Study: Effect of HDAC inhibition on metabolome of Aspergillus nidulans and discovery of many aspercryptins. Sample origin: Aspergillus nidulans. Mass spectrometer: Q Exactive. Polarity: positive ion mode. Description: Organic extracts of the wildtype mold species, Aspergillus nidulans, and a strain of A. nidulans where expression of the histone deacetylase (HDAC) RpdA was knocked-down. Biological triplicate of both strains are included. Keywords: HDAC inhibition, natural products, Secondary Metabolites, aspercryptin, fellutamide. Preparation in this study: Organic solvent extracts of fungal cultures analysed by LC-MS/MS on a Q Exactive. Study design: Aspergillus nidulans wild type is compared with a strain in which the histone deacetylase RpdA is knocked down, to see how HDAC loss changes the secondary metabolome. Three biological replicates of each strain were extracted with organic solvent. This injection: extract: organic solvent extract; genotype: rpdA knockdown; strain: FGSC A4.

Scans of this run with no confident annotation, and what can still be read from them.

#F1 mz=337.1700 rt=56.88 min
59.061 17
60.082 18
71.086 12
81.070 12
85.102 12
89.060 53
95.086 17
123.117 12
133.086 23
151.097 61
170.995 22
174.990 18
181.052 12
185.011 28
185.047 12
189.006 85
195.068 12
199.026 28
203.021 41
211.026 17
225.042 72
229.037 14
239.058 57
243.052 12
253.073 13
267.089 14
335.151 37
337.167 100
Reads as metal adduct ion. Estimated probability 0.52.

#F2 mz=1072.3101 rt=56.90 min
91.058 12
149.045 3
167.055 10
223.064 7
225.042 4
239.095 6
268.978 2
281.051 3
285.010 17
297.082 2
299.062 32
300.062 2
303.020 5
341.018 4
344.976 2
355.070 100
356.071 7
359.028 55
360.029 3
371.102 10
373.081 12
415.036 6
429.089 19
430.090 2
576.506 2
Reads as siloxane background ion. Estimated probability 0.95.

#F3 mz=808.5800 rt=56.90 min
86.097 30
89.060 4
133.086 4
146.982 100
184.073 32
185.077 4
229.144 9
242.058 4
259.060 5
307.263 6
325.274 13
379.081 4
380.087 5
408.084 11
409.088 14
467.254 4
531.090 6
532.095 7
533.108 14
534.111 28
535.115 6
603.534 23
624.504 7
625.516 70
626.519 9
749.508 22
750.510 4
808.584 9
Neutral losses: C3H9N to 749.508. Low-mass fragments fit 86.097 C5H12N+. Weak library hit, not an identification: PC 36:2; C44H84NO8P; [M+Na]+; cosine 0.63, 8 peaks. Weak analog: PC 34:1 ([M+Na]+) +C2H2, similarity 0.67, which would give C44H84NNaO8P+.

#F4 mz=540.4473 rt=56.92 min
87.045 2
89.060 80
107.071 3
133.086 100
177.112 31
195.123 2
221.138 4
239.149 7 C10H23O6+
283.175 6 C12H27O7+
327.201 40 C14H31O8+
329.247 3
Tentatively CCCCCCCCCCCCCCOCCOCCOCCOCCOCCOCCOCCO or a related isomer (C28H58O8, [M+NH4]+). Likely class: Organooxygen compounds. Estimated probability 0.60.
Ranked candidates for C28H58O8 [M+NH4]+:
  CCCCCCCCCCCCCCOCCOCCOCCOCCOCCOCCOCCO: 60%
  other: 40%

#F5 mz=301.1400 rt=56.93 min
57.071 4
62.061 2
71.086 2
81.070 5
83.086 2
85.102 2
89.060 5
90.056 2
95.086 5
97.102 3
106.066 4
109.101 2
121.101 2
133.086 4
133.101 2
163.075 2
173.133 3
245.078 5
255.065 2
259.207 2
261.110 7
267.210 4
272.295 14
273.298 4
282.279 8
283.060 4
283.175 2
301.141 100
Neutral losses: C4H8 to 245.078. Low-mass fragments fit 173.133 C13H17+, 133.101 C10H13+, 121.101 C9H13+, 109.101 C8H13+, 106.066 C7H8N+, 97.102 C7H13+, 95.086 C7H11+, 90.056 C3H8NO2+, 89.060 C4H9O2+, 85.102 C6H13+, 83.086 C6H11+, 81.070 C6H9+, 71.086 C5H11+, 62.061 C2H8NO+, 57.071 C4H9+. Often a marker: 89.060 (polyethylene glycol unit); isomers are possible.

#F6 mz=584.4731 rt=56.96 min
59.050 3
71.086 2
87.045 6 C4H7O2+
89.060 86 C4H9O2+
107.071 3
131.070 3
133.086 100 C6H13O3+
177.112 34 C8H17O4+
199.108 6
221.138 3
239.149 3
252.268 3
253.272 3
264.269 10 C18H34N+
265.272 11
283.175 5 C12H27O7+
283.262 2
327.202 5 C14H31O8+
329.247 8
371.227 28 C16H35O9+
Tentatively CCCCCCCCCCCCCCOCCOCCOCCOCCOCCOCCOCCOCCO or a related isomer (C30H62O9, [M+NH4]+). Likely class: Organooxygen compounds. Estimated probability 0.58.
Ranked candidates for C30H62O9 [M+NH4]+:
  CCCCCCCCCCCCCCOCCOCCOCCOCCOCCOCCOCCOCCO: 58%
  other: 42%

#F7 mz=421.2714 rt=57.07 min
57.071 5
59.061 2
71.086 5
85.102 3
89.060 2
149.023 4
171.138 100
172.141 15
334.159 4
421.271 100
Ranked ion formulas (unconfirmed): C21H42O6P+ 0.59; C23H37N2O5+ 0.09; C26H38NaO3+ 0.08. The first would be C21H41O6P as [M+H]+. Assuming C21H42O6P+: fragments: 171.138 C10H19O2+, 71.086 C5H11+, 57.071 C4H9+.

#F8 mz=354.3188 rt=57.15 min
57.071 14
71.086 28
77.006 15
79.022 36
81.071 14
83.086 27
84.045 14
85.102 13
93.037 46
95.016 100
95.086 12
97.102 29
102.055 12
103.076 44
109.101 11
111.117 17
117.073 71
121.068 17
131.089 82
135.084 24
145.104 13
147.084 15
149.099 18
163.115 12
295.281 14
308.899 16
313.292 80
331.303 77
Low-mass fragments fit 111.117 C8H15+, 109.101 C8H13+, 103.076 C5H11O2+, 102.055 C4H8NO2+, 97.102 C7H13+, 95.086 C7H11+, 85.102 C6H13+, 84.045 C4H6NO+, 83.086 C6H11+, 81.071 C6H9+, 71.086 C5H11+, 57.071 C4H9+.

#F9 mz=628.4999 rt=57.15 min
57.071 8 C4H9+
59.050 8 C3H7O+
71.086 14 C5H11+
73.029 4
73.066 2
83.086 4
85.102 12 C6H13+
87.045 8 C4H7O2+
89.060 100 C4H9O2+
97.102 5 C7H13+
107.071 4
111.117 4 C8H15+
115.076 5 C6H11O2+
117.091 10 C6H13O2+
131.070 4
133.086 91 C6H13O3+
177.112 30 C8H17O4+
221.139 4 C10H21O5+
284.267 4
285.279 4
309.278 3
325.211 7
329.248 8 C22H33O2+
355.069 5
415.254 8 C18H39O10+
Ion C32H70NO10+, likely [M+NH4]+ of C32H66O10; structure open. Likely class: Organooxygen compounds. Estimated probability 0.97.
Ranked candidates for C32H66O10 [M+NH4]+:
  CCCCCCCCCCCCCCOCCOCCOCCOCCOCCOCCOCCOCCOCCO: 30%
  other: 70%

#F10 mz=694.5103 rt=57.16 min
59.050 6 C3H7O+
59.061 2
69.071 4 C5H9+
73.029 2
81.071 2
87.045 3
89.060 21 C4H9O2+
95.086 3
109.102 2
133.086 21 C6H13O3+
146.094 2
177.112 5 C8H17O4+
245.227 10 C18H29+
289.252 2
305.248 3
307.263 100 C20H35O2+
308.266 6
311.295 4
351.289 3
552.506 3
578.521 3
Ion C36H72NO11+, likely [M+NH4]+ of C36H68O11; structure open. Likely class: Fatty Acyls. Estimated probability 0.82.
Ranked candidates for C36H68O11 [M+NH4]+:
  CCCCCC=CCC=CCCCCCCCC(=O)OCCOCCOCCOCCOCCOCCOCCOCCOCCO (in silico): 20%
  other: 80%

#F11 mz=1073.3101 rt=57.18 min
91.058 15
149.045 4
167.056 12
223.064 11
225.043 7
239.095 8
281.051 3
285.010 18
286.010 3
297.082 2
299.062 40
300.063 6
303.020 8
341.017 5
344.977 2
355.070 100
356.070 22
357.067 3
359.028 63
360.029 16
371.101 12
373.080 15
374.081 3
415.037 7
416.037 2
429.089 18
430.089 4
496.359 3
Reads as siloxane background ion. Estimated probability 0.95.

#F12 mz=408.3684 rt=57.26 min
71.086 2
85.102 2
89.060 44
107.071 6 C4H11O3+
132.905 2
133.086 37
151.096 7 C6H15O4+
177.112 10
195.123 100 C8H19O5+
196.126 2
251.047 6
Tentatively 2-[2-[2-(2-tetradecoxyethoxy)ethoxy]ethoxy]ethanol, CCCCCCCCCCCCCCOCCOCCOCCOCCO or a related isomer (C22H46O5, [M+NH4]+). Likely class: Organooxygen compounds. Estimated probability 0.62.
Ranked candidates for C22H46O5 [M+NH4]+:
  2-[2-[2-(2-tetradecoxyethoxy)ethoxy]ethoxy]ethanol, CCCCCCCCCCCCCCOCCOCCOCCOCCO: 62%
  other: 38%

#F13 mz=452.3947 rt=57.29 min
89.060 69
107.071 3
133.086 85
151.097 10 C6H15O4+
177.112 17
195.123 7 C8H19O5+
239.149 100 C10H23O6+
240.152 3
[M+NH4]+ of C24H50O6; probably CCCCCCCCCCCCCCOCCOCCOCCOCCOCCO or a near isomer. Estimated probability 0.75.
Ranked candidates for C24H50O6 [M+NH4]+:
  CCCCCCCCCCCCCCOCCOCCOCCOCCOCCO: 75%
  other: 25%

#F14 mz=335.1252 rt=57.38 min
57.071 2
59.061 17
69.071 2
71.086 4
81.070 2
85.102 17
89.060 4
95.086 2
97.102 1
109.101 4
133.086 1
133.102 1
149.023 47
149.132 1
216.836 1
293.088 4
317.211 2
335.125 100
Low-mass fragments fit 109.101 C8H13+, 89.060 C4H9O2+, 85.102 C6H13+, 71.086 C5H11+, 59.061 C2H7N2+, 57.071 C4H9+. Ranked ion formulas (unconfirmed): C16H19N2O6+ 0.09.

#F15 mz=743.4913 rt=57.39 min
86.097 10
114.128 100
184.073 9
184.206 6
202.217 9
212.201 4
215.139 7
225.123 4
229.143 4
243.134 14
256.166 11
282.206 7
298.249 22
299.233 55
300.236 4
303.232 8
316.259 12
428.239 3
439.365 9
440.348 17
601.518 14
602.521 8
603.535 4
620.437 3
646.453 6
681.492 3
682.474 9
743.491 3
Ion formula probably C38H72NaO12+. Another ion of the same compound would help confirm this.

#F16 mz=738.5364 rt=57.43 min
87.045 3
89.060 22 C4H9O2+
109.102 2
117.091 2
133.086 24 C6H13O3+
177.112 8 C8H17O4+
227.201 4
245.227 10 C18H29+
257.175 2
259.242 2
276.269 16 C19H34N+
300.289 2
305.248 2
307.263 100 C20H35O2+
308.266 6
333.279 3
351.290 3
558.525 2
[M+NH4]+ of C38H72O12; probably CCCCCC=CCC=CCCCCCCCC(=O)OCCOCCOCCOCCOCCOCCOCCOCCOCCOCCO or a near isomer. Estimated probability 0.70.
Ranked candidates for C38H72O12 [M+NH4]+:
  CCCCCC=CCC=CCCCCCCCC(=O)OCCOCCOCCOCCOCCOCCOCCOCCOCCOCCO: 70%
  other: 30%

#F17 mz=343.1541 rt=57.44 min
105.034 25 C7H5O+
163.075 100 C10H11O2+
164.079 3
301.141 25
302.144 7
[M+H]+ of C20H22O5; probably Di(propylene glycol) dibenzoate, CC(COCC(C)OC(=O)c1ccccc1)OC(=O)c1ccccc1 or a near isomer. Likely class: Benzene and substituted derivatives. Estimated probability 0.88.
Ranked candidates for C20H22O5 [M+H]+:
  Di(propylene glycol) dibenzoate, CC(COCC(C)OC(=O)c1ccccc1)OC(=O)c1ccccc1: 34%
  2-(2-benzoyloxypropoxy)propyl benzoate, CC(COC(=O)c1ccccc1)OCC(C)OC(=O)c1ccccc1: 9%
  3-(3-benzoyloxypropoxy)propyl benzoate, O=C(OCCCOCCCOC(=O)c1ccccc1)c1ccccc1: 8%
  2-(1-benzoyloxypropan-2-yloxy)propyl benzoate, CC(COC(=O)c1ccccc1)OC(C)COC(=O)c1ccccc1: 8%
  other: 41%

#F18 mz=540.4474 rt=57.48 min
57.071 5 C4H9+
59.061 3
71.086 7 C5H11+
73.065 3
85.102 8 C6H13+
87.045 5 C4H7O2+
89.060 98
97.102 4 C7H13+
101.060 5 C5H9O2+
107.071 4 C4H11O3+
111.117 3
117.091 5 C6H13O2+
133.086 100
177.112 30
239.149 7 C10H23O6+
261.110 5
283.176 6 C12H27O7+
283.263 3
284.267 3
327.201 30 C14H31O8+
329.248 6
Tentatively CCCCCCCCCCCCCCOCCOCCOCCOCCOCCOCCOCCO or a related isomer (C28H58O8, [M+NH4]+). Likely class: Organooxygen compounds. Estimated probability 0.59.
Ranked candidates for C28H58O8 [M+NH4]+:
  CCCCCCCCCCCCCCOCCOCCOCCOCCOCCOCCOCCO: 59%
  other: 41%

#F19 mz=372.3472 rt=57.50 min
59.061 6
70.066 3
71.086 3
88.076 43 C4H10NO+
91.058 3
101.060 4 C5H9O2+
106.087 100 C4H12NO2+
111.044 4 C6H7O2+
129.055 12 C6H9O3+
147.065 16
311.294 19 C20H39O2+ loss of C2H7NO
354.336 11 C22H44NO2+ loss of H2O
372.347 19 C22H46NO3+ precursor
[M+H]+ of C22H45NO3; probably N,N-bis(2-hydroxyethyl)octadecanamide, CCCCCCCCCCCCCCCCCC(=O)N(CCO)CCO or a near isomer. Likely class: Fatty Acyls. Estimated probability 0.75.
Ranked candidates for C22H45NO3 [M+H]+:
  N,N-bis(2-hydroxyethyl)octadecanamide, CCCCCCCCCCCCCCCCCC(=O)N(CCO)CCO: 75%
  other: 25%
